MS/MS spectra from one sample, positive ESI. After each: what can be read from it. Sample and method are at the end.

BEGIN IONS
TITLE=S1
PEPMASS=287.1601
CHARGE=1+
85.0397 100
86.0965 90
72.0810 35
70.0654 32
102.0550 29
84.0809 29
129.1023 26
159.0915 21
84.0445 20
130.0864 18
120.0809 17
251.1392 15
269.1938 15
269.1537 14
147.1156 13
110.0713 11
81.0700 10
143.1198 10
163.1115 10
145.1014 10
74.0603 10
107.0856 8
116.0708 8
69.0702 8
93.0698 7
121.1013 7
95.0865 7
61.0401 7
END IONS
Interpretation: Neutral losses: 2 H2O to 251.1392, C8H13NO5 to 84.0809. Fragments with one fitting formula: 145.1014 C11H13+, 121.1013 C9H13+, 120.0809 C8H10N+, 116.0708 C5H10NO2+, 107.0856 C8H11+, 102.0550 C4H8NO2+, 95.0865 C7H11+, 93.0698 C7H9+, 86.0965 C5H12N+, 85.0397 C3H5N2O+, 84.0809 C5H10N+, 84.0445 C4H6NO+, 81.0700 C6H9+, 74.0603 C3H8NO+, 72.0810 C4H10N+, 70.0654 C4H8N+, 69.0702 C5H9+. Often a marker: 120.0809 (phenylalanine immonium), 86.0965 (leucine or isoleucine immonium), 84.0809 (lysine or pipecolate immonium); isomers are possible. Formula candidates: C13H23N2O5+ 0.28. RT 2.3 min.

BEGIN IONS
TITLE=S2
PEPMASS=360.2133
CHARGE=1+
86.0965 100 C5H12N+
201.1238 32 C9H17N2O3+
70.0654 31 C4H8N+
229.1181 18 C10H17N2O4+
200.1397 13 C9H18N3O2+
72.0810 12 C4H10N+
183.1130 12 C9H15N2O2+
120.0808 11 C8H10N+
132.1021 10 C6H14NO2+
215.1390 8 C10H19N2O3+
247.1281 8 C10H19N2O5+
87.0997 6
263.1388 6 C14H19N2O3+ loss of C2H11NO3
217.1360 5
155.1179 5 C8H15N2O+
129.1023 4 C6H13N2O+
141.1023 4 C7H13N2O+
169.1335 4
228.1347 4
202.1272 4
188.0707 3
116.0707 3
69.0702 3
157.1335 3
104.0528 3
88.0392 3
245.1284 3
110.0714 2
END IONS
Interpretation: Tentatively Leu-Asp-Ile, CCC(C)C(NC(=O)C(CC(=O)O)NC(=O)C(N)CC(C)C)C(=O)O or a related isomer (C16H29N3O6, [M+H]+). RT 2.3 min.

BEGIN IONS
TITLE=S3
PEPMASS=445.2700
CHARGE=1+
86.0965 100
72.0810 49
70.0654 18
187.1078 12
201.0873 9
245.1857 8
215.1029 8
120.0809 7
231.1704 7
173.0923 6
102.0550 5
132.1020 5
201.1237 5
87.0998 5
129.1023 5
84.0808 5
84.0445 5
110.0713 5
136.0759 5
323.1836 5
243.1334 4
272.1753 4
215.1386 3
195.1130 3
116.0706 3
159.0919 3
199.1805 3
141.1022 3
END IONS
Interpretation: Fragments with one fitting formula: 120.0809 C8H10N+, 102.0550 C4H8NO2+, 86.0965 C5H12N+, 72.0810 C4H10N+, 70.0654 C4H8N+. Often a marker: 86.0965 (leucine or isoleucine immonium), 70.0654 (proline immonium); isomers are possible. Formula candidates: C25H37N2O5+ 0.26. RT 2.3 min.

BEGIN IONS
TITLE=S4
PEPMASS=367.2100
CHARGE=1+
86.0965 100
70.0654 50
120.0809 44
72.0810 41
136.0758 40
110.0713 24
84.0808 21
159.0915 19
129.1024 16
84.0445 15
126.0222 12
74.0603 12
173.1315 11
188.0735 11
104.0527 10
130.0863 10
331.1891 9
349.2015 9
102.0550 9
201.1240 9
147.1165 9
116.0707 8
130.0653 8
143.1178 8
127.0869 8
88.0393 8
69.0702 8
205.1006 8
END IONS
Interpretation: Fragments with one fitting formula: 159.0915 C10H11N2+, 147.1165 C11H15+, 130.0653 C9H8N+, 120.0809 C8H10N+, 116.0707 C5H10NO2+, 102.0550 C4H8NO2+, 88.0393 C3H6NO2+, 86.0965 C5H12N+, 84.0808 C5H10N+, 84.0445 C4H6NO+, 74.0603 C3H8NO+, 72.0810 C4H10N+, 70.0654 C4H8N+, 69.0702 C5H9+. Often a marker: 159.0915 (tryptophan immonium), 120.0809 (phenylalanine immonium), 86.0965 (leucine or isoleucine immonium); isomers are possible. RT 2.3 min.

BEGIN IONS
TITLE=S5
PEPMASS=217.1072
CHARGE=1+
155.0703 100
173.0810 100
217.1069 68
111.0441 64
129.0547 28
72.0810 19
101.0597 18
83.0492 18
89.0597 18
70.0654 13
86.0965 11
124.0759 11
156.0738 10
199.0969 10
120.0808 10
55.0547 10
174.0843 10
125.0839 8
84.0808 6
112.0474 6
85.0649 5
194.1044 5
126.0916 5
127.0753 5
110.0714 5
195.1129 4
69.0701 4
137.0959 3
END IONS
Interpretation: Neutral losses: H2O to 199.0969, C6H10O5 to 55.0547. Fragments with one fitting formula: 120.0808 C8H10N+, 89.0597 C4H9O2+, 86.0965 C5H12N+, 84.0808 C5H10N+, 72.0810 C4H10N+, 70.0654 C4H8N+, 55.0547 C4H7+. Often a marker: 89.0597 (polyethylene glycol unit); isomers are possible. RT 2.4 min.

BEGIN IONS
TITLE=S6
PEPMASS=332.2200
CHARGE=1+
173.1285 100 C8H17N2O2+
86.0965 58 C5H12N+
201.1236 25 C9H17N2O3+
87.0553 10 C3H7N2O+
174.1322 9
132.1020 7 C6H14NO2+
60.0448 7 C2H6NO+
72.0810 6 C4H10N+
120.0808 6 C8H10N+
219.1334 5 C9H19N2O4+
70.0654 5 C4H8N+
128.1070 5 C7H14NO+
87.0997 3
202.1269 3
110.0714 3
269.1893 2
84.0808 2
145.1012 2
245.1859 2
251.1786 2
107.0855 1
84.0445 1
105.0701 1
287.1989 1
119.0856 1
69.0701 1
131.0858 1
129.1023 1
END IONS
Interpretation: Tentatively Ser-Ile-Leu, CCC(C)C(NC(=O)C(N)CO)C(=O)NC(CC(C)C)C(=O)O or a related isomer (C15H29N3O5, [M+H]+). RT 2.4 min.

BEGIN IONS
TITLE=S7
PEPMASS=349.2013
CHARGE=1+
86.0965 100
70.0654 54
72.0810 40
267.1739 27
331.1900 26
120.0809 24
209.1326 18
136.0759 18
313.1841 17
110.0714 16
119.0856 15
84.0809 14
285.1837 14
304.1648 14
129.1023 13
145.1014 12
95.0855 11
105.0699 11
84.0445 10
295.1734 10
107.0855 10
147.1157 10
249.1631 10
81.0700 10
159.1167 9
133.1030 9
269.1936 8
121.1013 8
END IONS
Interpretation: Neutral losses: H2O to 331.1900. Formula candidates: C21H25N4O+ 0.70. Top candidate: [M+H]+ of C21H24N4O. Under C21H25N4O+: main product ions: 331.1900 C21H23N4+, 267.1739 C19H23O+, 249.1631 C19H21+, 209.1326 C16H17+, 159.1167 C12H15+, 145.1014 C11H13+, 136.0759 C8H10NO+, 129.1023 C6H13N2O+, 121.1013 C9H13+, 120.0809 C8H10N+, 119.0856 C9H11+, 110.0714 C5H8N3+, 107.0855 C8H11+, 105.0699 C8H9+, 95.0855 C7H11+, 86.0965 C5H12N+, 84.0809 C5H10N+, 84.0445 C4H6NO+, 81.0700 C6H9+, 72.0810 C4H10N+, 70.0654 C4H8N+. RT 2.4 min.

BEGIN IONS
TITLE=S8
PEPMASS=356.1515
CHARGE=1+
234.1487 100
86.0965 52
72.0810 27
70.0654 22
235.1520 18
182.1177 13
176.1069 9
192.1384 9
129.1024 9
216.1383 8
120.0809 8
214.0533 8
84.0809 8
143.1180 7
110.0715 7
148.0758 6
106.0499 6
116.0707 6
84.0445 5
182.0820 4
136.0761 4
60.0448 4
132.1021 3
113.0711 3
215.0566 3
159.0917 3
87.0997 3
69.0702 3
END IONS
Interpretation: Fragments with one fitting formula: 120.0809 C8H10N+, 116.0707 C5H10NO2+, 106.0499 C3H8NO3+, 86.0965 C5H12N+, 84.0809 C5H10N+, 72.0810 C4H10N+, 70.0654 C4H8N+. Often a marker: 86.0965 (leucine or isoleucine immonium), 70.0654 (proline immonium); isomers are possible. RT 2.4 min.

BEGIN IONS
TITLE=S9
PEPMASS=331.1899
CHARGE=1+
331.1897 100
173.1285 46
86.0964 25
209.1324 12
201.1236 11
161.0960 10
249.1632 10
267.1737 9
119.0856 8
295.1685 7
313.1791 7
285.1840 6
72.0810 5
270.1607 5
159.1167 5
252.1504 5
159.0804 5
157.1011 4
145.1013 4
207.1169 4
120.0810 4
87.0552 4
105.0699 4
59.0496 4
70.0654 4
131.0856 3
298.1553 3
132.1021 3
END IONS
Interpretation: Neutral losses: H2O to 313.1791, 2 H2O to 295.1685, CH2O2 to 285.1840, CH2O2 + H2O to 267.1737. Fragments with one fitting formula: 159.1167 C12H15+, 157.1011 C12H13+, 145.1013 C11H13+, 131.0856 C10H11+, 120.0810 C8H10N+, 119.0856 C9H11+, 105.0699 C8H9+, 87.0552 C3H7N2O+, 86.0964 C5H12N+, 72.0810 C4H10N+, 70.0654 C4H8N+, 59.0496 C3H7O+. Often a marker: 86.0964 (leucine or isoleucine immonium); isomers are possible. RT 2.4 min.

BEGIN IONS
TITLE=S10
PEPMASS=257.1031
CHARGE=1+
257.1032 100 C13H13N4O2+ (precursor)
186.1027 37 C11H12N3+ loss of C2HNO2
86.0965 25
214.0977 22 C12H12N3O+ loss of HNCO
70.0654 15 C4H8N+
72.0810 9
110.0714 7 C5H8N3+
84.0808 6
120.0808 6 C8H10N+
212.1282 6
165.0911 5
187.1065 5
123.1169 5
102.0914 4
81.0700 4 C6H9+
116.0707 4
69.0701 4 C5H9+
215.1016 4
95.0854 3
210.1358 3
137.0979 3
84.0452 3 C4H6NO+
193.1414 2
139.1136 2
143.0961 2
202.1103 2
211.1501 2
85.0657 2 C5H9O+
END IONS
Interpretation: Tentatively Lumiflavin, Cc1cc2nc3c(O)nc(=O)nc-3n(C)c2cc1C (C13H12N4O2, [M+H]+). RT 2.4 min.
Structure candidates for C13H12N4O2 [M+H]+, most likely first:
  Lumiflavin, Cc1cc2nc3c(O)nc(=O)nc-3n(C)c2cc1C: 0.58
  1,7,8-trimethylbenzo[g]pteridine-2,4-dione, Cc1cc2nc3c(=O)[nH]c(=O)n(C)c3nc2cc1C: 0.03
  8,9,10-trimethylbenzo[g]pteridine-2,4-dione, Cc1ccc2nc3c(=O)[nH]c(=O)nc-3n(C)c2c1C: 0.03
  something else: 0.36

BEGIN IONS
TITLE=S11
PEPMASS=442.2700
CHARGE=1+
86.0965 100 C5H12N+
70.0654 83 C4H8N+
215.1389 67 C10H19N2O3+
72.0810 66 C4H10N+
187.1442 43 C9H19N2O2+
206.1176 42 C12H16NO2+
229.1544 41 C11H21N2O3+
442.2703 24 C25H36N3O4+ (precursor)
116.0706 20 C5H10NO2+
120.0808 19 C8H10N+
136.0759 13 C8H10NO+
84.0444 11 C4H6NO+
257.1644 10 C16H21N2O+
216.1423 10
129.1023 9 C6H13N2O+
201.1237 8 C9H17N2O3+
101.0709 8 C4H9N2O+
137.0599 8 C8H9O2+
102.0550 8 C4H8NO2+
110.0714 8 C5H8N3+
205.1337 8 C12H17N2O+
107.0491 8 C7H7O+
84.0809 7 C5H10N+
409.1665 7
177.0547 6 C10H9O3+
207.1213 6
74.0602 6 C3H8NO+
173.1288 5 C8H17N2O2+
END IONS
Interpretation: C25H36N3O4+; most likely C25H35N3O4 as [M+H]+. No structure assigned. This scan alone may not settle the call. RT 2.4 min.
Structure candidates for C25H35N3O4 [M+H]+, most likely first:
  NCCCCN(CCCNC(=O)CCc1ccc(O)cc1)C(=O)CCc1ccc(O)cc1 (in silico): 0.08
  O=C(CCc1ccc(O)cc1)NCCCCNCCCNC(=O)CCc1ccc(O)cc1 (in silico): 0.05
  something else: 0.87

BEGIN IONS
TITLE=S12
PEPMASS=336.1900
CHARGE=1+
86.0965 100 C5H12N+
120.0809 33 C8H10N+
177.1023 21 C10H13N2O+
166.0862 18 C9H12NO2+
70.0654 15 C4H8N+
223.1078 12 C11H15N2O3+
171.1128 11 C8H15N2O2+
72.0810 10 C4H10N+
143.1180 8 C7H15N2O+
87.0997 6
124.0758 5 C7H10NO+
214.1075 5 C10H16NO4+
69.0702 4 C5H9+
132.1021 4 C6H14NO2+
196.0970 3
187.1082 3
205.0976 3
121.0844 3
84.0808 3
204.1244 3
84.0444 3
178.1061 2
136.0757 2
139.1120 2
129.1023 2
167.0902 2
110.0715 2
126.0221 2
END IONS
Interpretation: Tentatively Ile-Gly-Phe, CCC(C)C(N)C(=O)NCC(=O)NC(Cc1ccccc1)C(=O)O or a related isomer (C17H25N3O4, [M+H]+). RT 2.5 min.
Structure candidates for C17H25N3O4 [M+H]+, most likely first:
  Ile-Gly-Phe, CCC(C)C(N)C(=O)NCC(=O)NC(Cc1ccccc1)C(=O)O: 0.59
  Leu-Gly-Phe, CC(C)CC(N)C(=O)NCC(=O)NC(Cc1ccccc1)C(=O)O: 0.15
  something else: 0.26

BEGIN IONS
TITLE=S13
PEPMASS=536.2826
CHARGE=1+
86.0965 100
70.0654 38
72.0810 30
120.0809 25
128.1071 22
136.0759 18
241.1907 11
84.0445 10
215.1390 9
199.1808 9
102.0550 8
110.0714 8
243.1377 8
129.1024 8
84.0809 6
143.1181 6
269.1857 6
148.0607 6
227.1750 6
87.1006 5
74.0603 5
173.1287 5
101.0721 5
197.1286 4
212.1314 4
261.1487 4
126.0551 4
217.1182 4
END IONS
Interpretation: Fragments with one fitting formula: 120.0809 C8H10N+, 102.0550 C4H8NO2+, 86.0965 C5H12N+, 84.0809 C5H10N+, 84.0445 C4H6NO+, 74.0603 C3H8NO+, 72.0810 C4H10N+, 70.0654 C4H8N+. Often a marker: 120.0809 (phenylalanine immonium), 86.0965 (leucine or isoleucine immonium), 70.0654 (proline immonium); isomers are possible. RT 2.5 min.

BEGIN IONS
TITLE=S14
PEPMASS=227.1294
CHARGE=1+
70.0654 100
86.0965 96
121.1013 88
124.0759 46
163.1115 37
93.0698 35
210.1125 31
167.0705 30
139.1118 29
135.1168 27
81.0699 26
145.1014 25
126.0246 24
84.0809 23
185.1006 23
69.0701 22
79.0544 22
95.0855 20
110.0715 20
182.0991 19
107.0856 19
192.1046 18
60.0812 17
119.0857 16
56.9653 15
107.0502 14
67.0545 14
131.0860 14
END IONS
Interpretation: Fragments with one fitting formula: 135.1168 C10H15+, 121.1013 C9H13+, 119.0857 C9H11+, 107.0856 C8H11+, 107.0502 C7H7O+, 95.0855 C7H11+, 93.0698 C7H9+, 86.0965 C5H12N+, 84.0809 C5H10N+, 81.0699 C6H9+, 79.0544 C6H7+, 70.0654 C4H8N+, 69.0701 C5H9+, 67.0545 C5H7+, 60.0812 C3H10N+. Often a marker: 86.0965 (leucine or isoleucine immonium), 84.0809 (lysine or pipecolate immonium), 70.0654 (proline immonium); isomers are possible. Formula candidates: C13H15N4+ 0.24. RT 2.5 min.

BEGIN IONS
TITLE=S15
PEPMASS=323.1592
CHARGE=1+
164.0705 100 C9H10NO2+
182.0814 83 C9H12NO3+
86.0965 30 C5H12N+
124.0759 27 C7H10NO+
136.0759 12 C8H10NO+
70.0654 11 C4H8N+
165.0742 10
126.0915 10 C7H12NO+
151.1118 9 C10H15O+
120.0810 9 C8H10N+
183.0848 9
179.1067 9 C11H15O2+
72.0810 9 C4H10N+
91.0542 5 C7H7+
126.0221 5
84.0809 5 C5H10N+
180.1106 4
110.0714 4
152.1153 3
107.0855 3
129.1025 3
84.0445 3
133.1014 3
83.0856 3
130.0863 2
147.1130 2
55.0547 2
69.0702 2
END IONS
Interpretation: Ion formula probably C16H23N2O5+. This spectrum alone may not be enough to confirm it. RT 2.5 min.

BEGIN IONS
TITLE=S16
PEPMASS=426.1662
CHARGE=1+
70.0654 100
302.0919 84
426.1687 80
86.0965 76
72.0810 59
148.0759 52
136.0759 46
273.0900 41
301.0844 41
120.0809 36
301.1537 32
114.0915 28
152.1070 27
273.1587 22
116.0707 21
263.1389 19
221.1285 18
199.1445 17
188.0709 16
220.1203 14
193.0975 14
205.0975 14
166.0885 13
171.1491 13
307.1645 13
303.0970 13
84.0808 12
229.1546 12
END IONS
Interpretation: Fragments with one fitting formula: 120.0809 C8H10N+, 116.0707 C5H10NO2+, 86.0965 C5H12N+, 84.0808 C5H10N+, 72.0810 C4H10N+, 70.0654 C4H8N+. Often a marker: 120.0809 (phenylalanine immonium), 86.0965 (leucine or isoleucine immonium), 70.0654 (proline immonium); isomers are possible. Formula candidates: C22H24N3O6+ 0.38. RT 2.5 min.

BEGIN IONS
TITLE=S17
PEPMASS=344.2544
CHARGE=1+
86.0965 100 C5H12N+
185.1650 67 C10H21N2O+
72.0810 45 C4H10N+
213.1598 27 C11H21N2O2+
186.1685 9
87.0997 6
199.1807 6 C11H23N2O+
231.1702 5 C11H23N2O3+
245.1857 4 C12H25N2O3+ loss of C5H9NO
70.0654 4 C4H8N+
132.1021 4 C6H14NO2+
214.1632 4
73.0843 2
227.1753 2
187.1442 2
120.0809 2
69.0701 2
85.0284 1
119.0856 1
55.0547 1
215.1393 1
84.0445 1
84.0808 1
END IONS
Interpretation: Tentatively Val-Leu-Ile, CCC(C)C(NC(=O)C(CC(C)C)NC(=O)C(N)C(C)C)C(=O)O or a related isomer (C17H33N3O4, [M+H]+). RT 2.5 min.
Structure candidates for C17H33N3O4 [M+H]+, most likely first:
  Val-Ile-Ile, CCC(C)C(NC(=O)C(NC(=O)C(N)C(C)C)C(C)CC)C(=O)O: 0.06
  Val-Ile-Leu, CCC(C)C(NC(=O)C(N)C(C)C)C(=O)NC(CC(C)C)C(=O)O: 0.04
  Val-Leu-Ile, CCC(C)C(NC(=O)C(CC(C)C)NC(=O)C(N)C(C)C)C(=O)O: 0.03
  something else: 0.87

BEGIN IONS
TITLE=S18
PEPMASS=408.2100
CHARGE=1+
86.0964 100 C5H12N+
120.0808 32 C8H10N+
215.1389 27 C10H19N2O3+
128.1070 15 C7H14NO+
243.1321 15
166.0862 13 C9H12NO2+
72.0810 13 C4H10N+
70.0654 13 C4H8N+
277.1172 8 C14H17N2O4+
102.0549 8 C4H8NO2+
231.1128 7 C13H15N2O2+
132.1020 7 C6H14NO2+
87.0997 7
129.1022 7 C6H13N2O+
84.0444 6 C4H6NO+
197.1289 5 C10H17N2O2+
287.1956 4 C14H27N2O4+
110.0713 4 C5H8N3+
136.0758 4
216.1420 4
84.0808 4
121.0843 4
287.1054 3
69.0702 3
130.0863 3
285.1586 3
244.1364 2
116.0706 2
END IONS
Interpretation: Tentatively Ile-Glu-Phe, CCC(C)C(N)C(=O)NC(CCC(=O)O)C(=O)NC(Cc1ccccc1)C(=O)O or a related isomer (C20H29N3O6, [M+H]+). RT 2.5 min.
Structure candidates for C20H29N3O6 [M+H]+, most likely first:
  Ile-Glu-Phe, CCC(C)C(N)C(=O)NC(CCC(=O)O)C(=O)NC(Cc1ccccc1)C(=O)O: 0.34
  Leu-Glu-Phe, CC(C)CC(N)C(=O)NC(CCC(=O)O)C(=O)NC(Cc1ccccc1)C(=O)O: 0.09
  Glu-Ile-Phe, CCC(C)C(NC(=O)C(N)CCC(=O)O)C(=O)NC(Cc1ccccc1)C(=O)O: 0.04
  something else: 0.53

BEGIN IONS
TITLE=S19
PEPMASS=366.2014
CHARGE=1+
173.1285 100 C8H17N2O2+
86.0964 59 C5H12N+
120.0808 27 C8H10N+
201.1236 19 C9H17N2O3+
70.0654 14 C4H8N+
207.1128 14 C11H15N2O2+
72.0810 11 C4H10N+
166.0862 11 C9H12NO2+
87.0553 10 C3H7N2O+
174.1322 9
128.1070 7 C7H14NO+
60.0448 7 C2H6NO+
110.0713 6 C5H8N3+
349.1994 5
107.0855 4 C8H11+
84.0445 4
331.1888 4
136.0759 4
285.1836 4
129.1022 3
87.0997 3
156.0770 3
84.0809 3
95.0854 3
267.1732 3
145.1013 3
132.1021 3
347.1852 3
END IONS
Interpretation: Tentatively Ser-Leu-Phe, CC(C)CC(NC(=O)C(N)CO)C(=O)NC(Cc1ccccc1)C(=O)O or a related isomer (C18H27N3O5, [M+H]+). RT 2.5 min.
Structure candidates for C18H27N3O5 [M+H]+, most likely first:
  Ser-Ile-Phe, CCC(C)C(NC(=O)C(N)CO)C(=O)NC(Cc1ccccc1)C(=O)O: 0.23
  Ser-Leu-Phe, CC(C)CC(NC(=O)C(N)CO)C(=O)NC(Cc1ccccc1)C(=O)O: 0.13
  something else: 0.64

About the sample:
Sample origin: Mus musculus
MS platform: Q Exactive
Treatment: air (control)
Health: healthy
Method: RPLC positive mode Q Exactive
Medium: high-fat diet
Material: feces
Time: age 13 weeks
Genotype: Ldlr knockout
Project: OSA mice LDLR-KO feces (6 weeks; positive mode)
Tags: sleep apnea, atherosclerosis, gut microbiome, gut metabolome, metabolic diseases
